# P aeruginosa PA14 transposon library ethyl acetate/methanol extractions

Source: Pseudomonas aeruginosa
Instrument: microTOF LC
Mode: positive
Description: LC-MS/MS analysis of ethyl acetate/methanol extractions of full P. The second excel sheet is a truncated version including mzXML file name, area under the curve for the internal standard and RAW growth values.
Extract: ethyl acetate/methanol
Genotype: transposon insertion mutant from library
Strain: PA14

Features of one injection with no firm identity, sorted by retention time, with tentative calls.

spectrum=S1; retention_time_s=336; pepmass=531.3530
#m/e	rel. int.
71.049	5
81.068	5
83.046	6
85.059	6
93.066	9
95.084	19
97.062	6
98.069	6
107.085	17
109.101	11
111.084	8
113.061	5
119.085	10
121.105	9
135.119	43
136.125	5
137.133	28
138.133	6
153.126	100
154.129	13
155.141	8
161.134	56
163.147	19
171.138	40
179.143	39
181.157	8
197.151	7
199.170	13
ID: Likely formula C28H50O9 ([M+H]+, ion C28H51O9+). Likely class: Fatty Acyls.
Peak assignments: 71.049 C4H7O+; 81.068 C6H9+; 95.084 C7H11+; 107.085 C8H11+; 109.101 C8H13+; 113.061 C6H9O2+; 119.085 C9H11+; 135.119 C10H15+; 137.133 C10H17+; 153.126 C10H17O+; 163.147 C12H19+; 171.138 C10H19O2+; 179.143 C12H19O+; 181.157 C12H21O+; 197.151 C12H21O2+; 199.170 C12H23O2+
Chance of each structure for C28H50O9 [M+H]+: CCCCCCC=CCC(CC(=O)OC(CCCCCCC)CC(=O)O)OC1OC(C)C(O)C(O)C1O, p=0.30; CCCCCCC=CCC(CC(=O)O)OC(=O)CC(CCCCCCC)OC1OC(C)C(O)C(O)C1O (in silico), p=0.05; not listed, p=0.65

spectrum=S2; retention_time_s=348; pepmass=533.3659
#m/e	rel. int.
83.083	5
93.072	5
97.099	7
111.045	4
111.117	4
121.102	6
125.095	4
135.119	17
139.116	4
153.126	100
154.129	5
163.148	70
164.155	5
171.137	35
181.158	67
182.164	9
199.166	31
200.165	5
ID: Tentatively CCCCCCCCCC(CC(=O)OC(CCCCCCC)CC(=O)O)OC1OC(C)C(O)C(O)C1O or a related isomer (C28H52O9, [M+H]+). Likely class: Fatty Acyls.
Peak assignments: 111.045 C6H7O2+; 111.117 C8H15+; 121.102 C9H13+; 125.095 C8H13O+; 135.119 C10H15+; 153.126 C10H17O+; 163.148 C12H19+; 171.137 C10H19O2+; 181.158 C12H21O+
Chance of each structure for C28H52O9 [M+H]+: CCCCCCCCCC(CC(=O)OC(CCCCCCC)CC(=O)O)OC1OC(C)C(O)C(O)C1O, p=0.26; CCCCCCCCCC(CC(=O)O)OC(=O)CC(CCCCCCC)OC1OC(C)C(O)C(O)C1O, p=0.18; not listed, p=0.56

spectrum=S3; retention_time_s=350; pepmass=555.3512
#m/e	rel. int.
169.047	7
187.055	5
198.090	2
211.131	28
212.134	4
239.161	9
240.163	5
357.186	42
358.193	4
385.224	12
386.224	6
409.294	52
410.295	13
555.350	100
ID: Tentatively CCCCCCCCCC(CC(=O)O)OC(=O)CC(CCCCCCC)OC1OC(C)C(O)C(O)C1O or a related isomer (C28H52O9, [M+Na]+). Likely class: Fatty Acyls.
Peak assignments: 169.047 C6H10NaO4+; 239.161 C12H24NaO3+; 357.186 C16H30NaO7+; 555.350 C28H52NaO9+ (precursor)
Chance of each structure for C28H52O9 [M+Na]+: CCCCCCCCCC(CC(=O)O)OC(=O)CC(CCCCCCC)OC1OC(C)C(O)C(O)C1O, p=0.40; CCCCCCCCCC(CC(=O)OC(CCCCCCC)CC(=O)O)OC1OC(C)C(O)C(O)C1O, p=0.15; not listed, p=0.45

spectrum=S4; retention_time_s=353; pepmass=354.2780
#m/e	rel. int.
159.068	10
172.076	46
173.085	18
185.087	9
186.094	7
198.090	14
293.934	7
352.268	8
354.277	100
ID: Ion formula probably C24H36NO+. This scan alone may not settle the call.
Peak assignments: 172.076 C11H10NO+; 198.090 C13H12NO+; 354.277 C24H36NO+ (precursor)

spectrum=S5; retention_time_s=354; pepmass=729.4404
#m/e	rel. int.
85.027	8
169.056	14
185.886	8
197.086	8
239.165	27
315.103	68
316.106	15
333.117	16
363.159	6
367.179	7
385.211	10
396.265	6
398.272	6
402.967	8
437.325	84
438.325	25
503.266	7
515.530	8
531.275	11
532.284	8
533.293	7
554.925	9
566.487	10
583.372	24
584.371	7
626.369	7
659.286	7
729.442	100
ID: Likely formula C36H66O13 ([M+Na]+, ion C36H66NaO13+). This scan alone may not settle the call.
Peak assignments: 239.165 C14H23O3+; 367.179 C19H27O7+; 503.266 C21H43O13+; 583.372 C28H55O12+; 729.442 C36H66NaO13+ (precursor)
Chance of each structure for C36H66O13 [M+Na]+: CCCCCCCCCC(CC(=O)O)OC(=O)CC(CCCCCCCCC)OC1OC(C)C(O)C(O)C1OC1OC(C)C(O)C(O)C1O, p=0.35; not listed, p=0.65

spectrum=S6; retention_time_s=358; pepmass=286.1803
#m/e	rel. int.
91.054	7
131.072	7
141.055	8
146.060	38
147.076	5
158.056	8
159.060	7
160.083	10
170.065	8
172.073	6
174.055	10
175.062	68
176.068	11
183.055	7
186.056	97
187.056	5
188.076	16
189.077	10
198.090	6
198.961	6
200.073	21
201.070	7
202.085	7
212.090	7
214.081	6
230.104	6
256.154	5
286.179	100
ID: Likely formula C18H23NO2 ([M+H]+, ion C18H24NO2+). Likely class: Quinolines and derivatives.
Peak assignments: 91.054 C7H7+; 146.060 C9H8NO+; 174.055 C10H8NO2+; 186.056 C11H8NO2+; 198.090 C13H12NO+ (loss of C5H12O); 202.085 C12H12NO2+ (loss of C6H12); 286.179 C18H24NO2+ (precursor)
Chance of each structure for C18H23NO2 [M+H]+: 1-hydroxy-2-(non-1-en-1-yl)quinolin-4-one, CCCCCCCC=Cc1cc(=O)c2ccccc2n1O, p=0.30; CCCCCCCC=Cc1[nH]c2ccccc2c(=O)c1O (in silico), p=0.12; not listed, p=0.58

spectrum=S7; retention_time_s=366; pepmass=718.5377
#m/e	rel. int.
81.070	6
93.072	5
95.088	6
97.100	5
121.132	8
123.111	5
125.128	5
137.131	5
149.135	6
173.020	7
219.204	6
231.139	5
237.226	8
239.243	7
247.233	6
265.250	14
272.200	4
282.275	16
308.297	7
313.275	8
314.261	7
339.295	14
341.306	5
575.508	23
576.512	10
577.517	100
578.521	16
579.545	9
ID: Probably PE 34:1, C39H76NO8P, as [M+H]+.
Peak assignments: 81.070 C6H9+; 97.100 C7H13+; 137.131 C10H17+; 173.020 C3H10O6P+; 231.139 C15H19O2+; 265.250 C18H33O+; 272.200 C18H26NO+; 308.297 C20H38NO+; 313.275 C19H37O3+; 341.306 C21H41O3+; 575.508 C37H67O4+; 577.517 C37H69O4+

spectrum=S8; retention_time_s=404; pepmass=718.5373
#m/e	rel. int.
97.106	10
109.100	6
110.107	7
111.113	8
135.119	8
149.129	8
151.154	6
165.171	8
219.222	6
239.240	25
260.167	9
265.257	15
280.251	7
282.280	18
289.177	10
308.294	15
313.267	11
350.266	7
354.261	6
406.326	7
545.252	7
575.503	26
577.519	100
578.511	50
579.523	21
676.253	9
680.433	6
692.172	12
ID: Likely formula C39H76NO8P ([M+H]+, ion C39H77NO8P+). Likely class: Glycerophospholipids.
Peak assignments: 109.100 C8H13+; 260.167 C16H22NO2+; 282.280 C18H36NO+; 289.177 C18H25O3+; 308.294 C20H38NO+; 354.261 C20H36NO4+; 575.503 C37H67O4+; 577.519 C37H69O4+

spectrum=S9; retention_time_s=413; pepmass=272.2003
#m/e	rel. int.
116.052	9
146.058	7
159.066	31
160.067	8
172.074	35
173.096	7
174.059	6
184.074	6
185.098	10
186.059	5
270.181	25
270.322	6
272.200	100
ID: Likely formula C18H25NO ([M+H]+, ion C18H26NO+).

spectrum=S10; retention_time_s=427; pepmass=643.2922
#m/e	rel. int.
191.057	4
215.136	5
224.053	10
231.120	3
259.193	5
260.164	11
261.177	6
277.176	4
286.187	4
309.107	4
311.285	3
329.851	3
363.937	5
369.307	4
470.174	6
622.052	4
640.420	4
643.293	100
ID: Ion formula probably C33H50NaO7P2+. This ion alone may not settle the call.

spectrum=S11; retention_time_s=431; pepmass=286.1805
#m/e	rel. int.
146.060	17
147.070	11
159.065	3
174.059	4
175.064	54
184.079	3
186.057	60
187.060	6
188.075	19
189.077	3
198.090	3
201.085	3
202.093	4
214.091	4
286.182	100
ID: Likely calcium adduct ion: CaC15H29NNa+.

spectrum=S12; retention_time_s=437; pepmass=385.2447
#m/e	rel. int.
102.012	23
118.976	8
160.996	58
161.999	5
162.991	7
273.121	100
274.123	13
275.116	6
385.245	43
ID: Likely formula C19H36N4S2 ([M+H]+, ion C19H37N4S2+).
Peak assignments: 273.121 C11H21N4S2+; 385.245 C19H37N4S2+ (precursor)
Chance of each structure for C19H36N4S2 [M+H]+: 4,6-bis(octylsulfanyl)-1,3,5-triazin-2-amine, CCCCCCCCSc1nc(N)nc(SCCCCCCCC)n1, p=0.23; 6-(dioctylamino)-1H-1,3,5-triazine-2,4-dithione, CCCCCCCCN(CCCCCCCC)c1nc(=S)[nH]c(=S)[nH]1, p=0.09; CCCCC(CC)CSc1nc(N)nc(SCC(CC)CCCC)n1 (in silico), p=0.07; 6-[bis(2-ethylhexyl)amino]-1H-1,3,5-triazine-2,4-dithione, CCCCC(CC)CN(CC(CC)CCCC)c1nc(=S)[nH]c(=S)[nH]1, p=0.03; not listed, p=0.58

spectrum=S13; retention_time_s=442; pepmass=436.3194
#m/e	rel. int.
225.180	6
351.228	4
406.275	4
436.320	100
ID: Ion formula probably C27H43NNaO2+.
Peak assignments: 351.228 C22H32NaO2+ (loss of C5H11N); 406.275 C25H37NNaO2+ (loss of C2H6); 436.320 C27H43NNaO2+ (precursor)
Chance of each structure for C27H43NO2 [M+Na]+: Solasodine, CC1CCC2(NC1)OC1CC3C4CC=C5CC(O)CCC5(C)C4CCC3(C)C1C2C, p=0.30; not listed, p=0.70

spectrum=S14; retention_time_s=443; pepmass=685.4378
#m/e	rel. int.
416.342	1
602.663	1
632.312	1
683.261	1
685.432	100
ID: Composition C42H63NaO4P+; not identified further. This ion alone may not settle the call.

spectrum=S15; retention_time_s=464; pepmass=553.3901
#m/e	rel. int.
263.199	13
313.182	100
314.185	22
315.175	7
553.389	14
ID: Likely formula C30H58O5S ([M+Na]+, ion C30H58NaO5S+).
Chance of each structure for C30H58O5S [M+Na]+: Didodecyl 3,3'-sulphinylbispropionate, CCCCCCCCCCCCOC(=O)CC[S+]([O-])CCC(=O)OCCCCCCCCCCCC, p=0.37; not listed, p=0.63

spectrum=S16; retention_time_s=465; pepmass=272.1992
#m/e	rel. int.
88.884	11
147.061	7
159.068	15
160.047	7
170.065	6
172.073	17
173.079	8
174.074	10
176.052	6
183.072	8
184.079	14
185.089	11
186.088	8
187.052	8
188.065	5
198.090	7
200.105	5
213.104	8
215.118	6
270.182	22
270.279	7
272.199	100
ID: Ion formula probably C18H26NO+. This scan alone may not settle the call.

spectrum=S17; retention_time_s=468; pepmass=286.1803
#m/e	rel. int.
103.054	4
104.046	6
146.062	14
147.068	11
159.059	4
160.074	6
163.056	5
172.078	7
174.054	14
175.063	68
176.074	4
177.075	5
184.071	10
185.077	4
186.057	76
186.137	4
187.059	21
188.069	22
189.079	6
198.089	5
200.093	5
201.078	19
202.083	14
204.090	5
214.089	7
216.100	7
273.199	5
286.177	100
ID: Likely calcium adduct ion: CaC15H29NNa+.

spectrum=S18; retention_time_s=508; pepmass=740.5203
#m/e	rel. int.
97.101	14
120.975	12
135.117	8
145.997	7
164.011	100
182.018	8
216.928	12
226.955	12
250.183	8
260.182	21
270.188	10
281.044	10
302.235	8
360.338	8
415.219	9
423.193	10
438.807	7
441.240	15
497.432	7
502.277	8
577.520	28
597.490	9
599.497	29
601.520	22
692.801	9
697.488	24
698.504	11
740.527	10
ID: Tentatively the lipid PE 34:1 (C39H76NO8P, [M+Na]+).
Peak assignments: 97.101 C7H13+; 135.117 C10H15+; 145.997 C2H6NNaO3P+; 182.018 C2H10NNaO5P+; 270.188 C18H24NO+; 302.235 C16H32NO4+; 415.219 C19H37NaO6P+; 441.240 C21H39NaO6P+; 497.432 C32H58NaO2+; 599.497 C37H68NaO4+; 601.520 C37H70NaO4+; 698.504 C37H74NNaO7P+ (loss of C2H2O); 740.527 C39H76NNaO8P+ (precursor)

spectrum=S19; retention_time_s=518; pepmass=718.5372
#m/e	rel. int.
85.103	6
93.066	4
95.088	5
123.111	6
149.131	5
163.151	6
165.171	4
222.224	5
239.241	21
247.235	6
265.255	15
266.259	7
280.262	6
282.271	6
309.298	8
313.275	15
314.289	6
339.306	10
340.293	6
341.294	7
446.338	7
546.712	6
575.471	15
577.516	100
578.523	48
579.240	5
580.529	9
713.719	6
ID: Probably PE 34:1, C39H76NO8P, as [M+H]+.
Peak assignments: 149.131 C11H17+; 265.255 C18H33O+; 280.262 C18H34NO+; 313.275 C19H37O3+; 339.306 C25H39+; 446.338 C24H49NO4P+; 575.471 C36H63O5+; 577.516 C37H69O4+; 578.523 C33H73NO4P+
